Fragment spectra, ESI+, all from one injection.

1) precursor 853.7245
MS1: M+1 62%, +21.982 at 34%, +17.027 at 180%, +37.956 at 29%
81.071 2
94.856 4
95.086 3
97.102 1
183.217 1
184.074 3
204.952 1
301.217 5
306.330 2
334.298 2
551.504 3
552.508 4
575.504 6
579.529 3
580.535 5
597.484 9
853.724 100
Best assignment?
Low-mass fragments fit 97.102 C7H13+, 95.086 C7H11+, 81.071 C6H9+. No formula scored well. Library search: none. Retention time: 21.7 min. Energy setting: 25.

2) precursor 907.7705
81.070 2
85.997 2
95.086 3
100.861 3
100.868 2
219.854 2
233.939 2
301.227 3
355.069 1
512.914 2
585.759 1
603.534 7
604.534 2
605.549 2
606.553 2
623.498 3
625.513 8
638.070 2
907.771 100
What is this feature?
Ion formula probably C57H104NaO6+. The spectrum may be mixed. Retention time: 21.7 min. Energy setting: 25.

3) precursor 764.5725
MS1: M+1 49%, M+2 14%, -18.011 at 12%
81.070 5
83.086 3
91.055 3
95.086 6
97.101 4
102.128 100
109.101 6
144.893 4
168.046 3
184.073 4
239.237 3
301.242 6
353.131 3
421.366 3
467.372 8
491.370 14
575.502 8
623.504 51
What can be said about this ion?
Low-mass fragments fit 109.101 C8H13+, 102.128 C6H16N+, 95.086 C7H11+. No formula scored well. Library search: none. Retention time: 21.7 min. Energy setting: 25.

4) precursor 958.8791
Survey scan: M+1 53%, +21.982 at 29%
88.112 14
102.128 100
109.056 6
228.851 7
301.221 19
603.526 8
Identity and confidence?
Ion formula probably C61H116NO6+. This scan alone may not settle the call. Retention time: 21.7 min. Energy setting: 25.

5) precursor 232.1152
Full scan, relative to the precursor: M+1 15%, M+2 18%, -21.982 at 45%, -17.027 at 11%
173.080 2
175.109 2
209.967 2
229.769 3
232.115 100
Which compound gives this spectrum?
Ion formula probably C8H19NNaO5+. This ion alone may not settle the call. Retention time: 21.7 min. Energy setting: 25.

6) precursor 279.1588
80.948 8
81.070 10 C6H9+
91.054 5 C7H7+
95.086 11 C7H11+
107.085 7 C8H11+
109.101 7 C8H13+
119.086 4 C9H11+
121.065 4
121.101 7 C9H13+
135.117 7 C10H15+
137.132 3
149.023 100 C8H5O3+
149.096 6 C10H13O+
231.265 6
243.211 9
261.222 9
270.197 4
What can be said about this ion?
Likely formula C16H22O4 ([M+H]+, ion C16H23O4+). Likely class: Benzene and substituted derivatives. The spectrum may be mixed. Retention time: 21.7 min. Energy setting: 25.
Candidates for C16H22O4 [M+H]+, with the chance of each: Dibutyl phthalate, CCCCOC(=O)c1ccccc1C(=O)OCCCC (0.30); Diisobutyl phthalate, CC(C)COC(=O)c1ccccc1C(=O)OCC(C)C (0.09); Octyl hydrogen phthalate, CCCCCCCCOC(=O)c1ccccc1C(=O)O (0.04); MEHP, CCCCC(CC)COC(=O)c1ccccc1C(=O)O (0.03); Di-tert-butyl phthalate, CC(C)(C)OC(=O)c1ccccc1C(=O)OC(C)(C)C (0.03); not listed (0.51)

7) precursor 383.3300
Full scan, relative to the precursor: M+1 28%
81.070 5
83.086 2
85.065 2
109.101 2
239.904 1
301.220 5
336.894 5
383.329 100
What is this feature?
Low-mass fragments fit 109.101 C8H13+, 85.065 C5H9O+, 83.086 C6H11+, 81.070 C6H9+. No formula scored well. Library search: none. Retention time: 21.7 min. Energy setting: 25.

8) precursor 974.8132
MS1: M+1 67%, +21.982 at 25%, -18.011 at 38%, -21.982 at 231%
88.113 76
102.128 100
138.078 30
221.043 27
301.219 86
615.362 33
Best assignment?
Ion formula probably C63H108NO6+. Likely class: Glycerolipids. This scan alone may not settle the call. Retention time: 21.7 min. Energy setting: 25.

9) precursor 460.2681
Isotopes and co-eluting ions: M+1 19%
119.085 100 C9H11+
135.081 27 C9H11O+
301.221 12
415.211 11 C24H31O6+ (C2H7N lost)
What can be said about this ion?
Ion formula probably C26H38NO6+. Retention time: 21.7 min. Energy setting: 25.

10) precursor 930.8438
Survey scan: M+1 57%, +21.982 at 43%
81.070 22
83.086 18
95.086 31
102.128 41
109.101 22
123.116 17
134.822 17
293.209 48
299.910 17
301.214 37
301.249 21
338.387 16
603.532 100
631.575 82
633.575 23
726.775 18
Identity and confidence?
The ion is C59H112NO6+. Retention time: 21.8 min. Energy setting: 25.

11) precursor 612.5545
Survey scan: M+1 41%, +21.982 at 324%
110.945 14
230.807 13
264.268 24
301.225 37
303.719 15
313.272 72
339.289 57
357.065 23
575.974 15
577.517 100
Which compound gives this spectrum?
The ion is C37H74NO5+. Retention time: 21.8 min. Energy setting: 25.

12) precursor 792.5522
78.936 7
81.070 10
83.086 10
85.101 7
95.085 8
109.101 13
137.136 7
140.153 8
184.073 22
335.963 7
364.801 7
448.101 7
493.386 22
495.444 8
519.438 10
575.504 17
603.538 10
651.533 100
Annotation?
The ion is C45H79NO8P+. The spectrum may be mixed. Retention time: 21.8 min. Energy setting: 25.

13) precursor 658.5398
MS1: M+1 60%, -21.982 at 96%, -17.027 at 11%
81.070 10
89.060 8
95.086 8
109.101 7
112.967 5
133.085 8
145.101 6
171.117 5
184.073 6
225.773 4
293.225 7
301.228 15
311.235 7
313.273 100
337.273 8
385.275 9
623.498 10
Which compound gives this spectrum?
The ion is C41H72NO5+. This scan alone may not settle the call. Retention time: 21.8 min. Energy setting: 25.

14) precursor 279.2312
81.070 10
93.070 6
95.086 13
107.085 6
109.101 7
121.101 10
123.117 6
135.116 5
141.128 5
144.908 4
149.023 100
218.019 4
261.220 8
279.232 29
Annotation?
The ion is C18H31O2+. The spectrum may be mixed. Retention time: 21.8 min. Energy setting: 25.

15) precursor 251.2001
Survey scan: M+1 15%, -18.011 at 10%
79.054 14 C6H7+
81.070 29 C6H9+
85.066 14 C5H9O+
87.050 12
93.070 24 C7H9+
95.086 33 C7H11+
107.086 27 C8H11+
109.101 14 C8H13+
110.937 16
113.096 17 C7H13O+
119.086 21 C9H11+
121.101 38 C9H13+
127.112 18 C8H15O+
133.101 20 C10H13+
135.080 24 C9H11O+
135.117 28 C10H15+
145.101 13
147.116 12
149.095 14 C10H13O+
149.132 12 C11H17+
159.116 17
168.051 14
191.179 16 C14H23+ (C2H4O2 lost)
215.179 36
233.189 46
251.201 100 precursor
Best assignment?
The ion is C16H27O2+. Retention time: 21.8 min. Energy setting: 25.

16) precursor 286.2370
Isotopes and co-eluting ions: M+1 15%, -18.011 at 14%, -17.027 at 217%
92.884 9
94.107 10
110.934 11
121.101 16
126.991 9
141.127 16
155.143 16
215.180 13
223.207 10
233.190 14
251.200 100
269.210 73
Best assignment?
Likely formula C16H28O3 ([M+NH4]+, ion C16H32NO3+). Retention time: 21.8 min. Energy setting: 25.

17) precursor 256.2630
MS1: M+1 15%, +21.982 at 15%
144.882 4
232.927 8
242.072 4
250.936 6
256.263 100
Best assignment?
Ion formula probably C16H34NO+. Retention time: 21.8 min. Energy setting: 25.

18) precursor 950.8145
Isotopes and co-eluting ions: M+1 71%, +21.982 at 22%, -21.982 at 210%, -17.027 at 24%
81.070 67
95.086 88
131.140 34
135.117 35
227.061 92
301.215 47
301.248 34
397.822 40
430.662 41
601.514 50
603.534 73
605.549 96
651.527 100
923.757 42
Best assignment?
The ion is C59H109NNaO6+. This ion alone may not settle the call. Retention time: 21.8 min. Energy setting: 25.

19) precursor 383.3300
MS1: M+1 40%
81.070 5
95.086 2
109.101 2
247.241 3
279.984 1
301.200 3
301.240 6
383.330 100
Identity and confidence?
Ion formula probably C27H43O+. Retention time: 21.9 min. Energy setting: 25.

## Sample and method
MS platform: Thermo Q Exactive Plus Orbitrap
Sample metadata: method: positive mode, reversed phase C18; run type: pooled QC; chromatography: Reversed phase; ACQUITY UPLC CSH C18 (100 x 2.1mm,1.7um); material: Liver
Study: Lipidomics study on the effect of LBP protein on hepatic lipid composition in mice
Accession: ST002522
